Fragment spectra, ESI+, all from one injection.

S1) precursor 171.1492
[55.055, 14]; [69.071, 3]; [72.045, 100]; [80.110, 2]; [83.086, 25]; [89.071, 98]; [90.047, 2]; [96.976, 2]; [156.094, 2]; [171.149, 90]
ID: Likely formula C9H18N2O ([M+H]+, ion C9H19N2O+). Estimated probability 0.90. tR 15.0 min.
Assigned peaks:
171.149 C9H19N2O+ (precursor)
89.071 C3H9N2O+
83.086 C6H11+
72.045 C3H6NO+
55.055 C4H7+
Possible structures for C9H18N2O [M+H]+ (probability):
3-Cyclohexyl-1,1-dimethylurea, CN(C)C(=O)NC1CCCCC1, p=19%
other, p=81%

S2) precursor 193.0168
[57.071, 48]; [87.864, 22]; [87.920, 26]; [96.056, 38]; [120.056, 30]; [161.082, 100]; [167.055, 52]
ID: Reads as siloxane background ion. A better scan would help confirm this. Estimated probability 0.93. tR 15.0 min.

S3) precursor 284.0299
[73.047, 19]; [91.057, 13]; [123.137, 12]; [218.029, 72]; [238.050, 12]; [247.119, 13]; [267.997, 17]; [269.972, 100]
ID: Reads as inorganic or metal-containing ion. A better scan would help confirm this. Estimated probability 0.78. tR 14.9 min.

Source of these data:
Source given for the study: environmental samples
MS platform: Q Exactive
Material: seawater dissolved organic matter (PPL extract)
Method: LC-MS/MS positive mode, Q Exactive
Setting: shipboard incubation experiment
Title: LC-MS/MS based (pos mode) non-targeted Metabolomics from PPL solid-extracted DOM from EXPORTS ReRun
Keywords: dom, EXPORTS, Marine Metabolomics
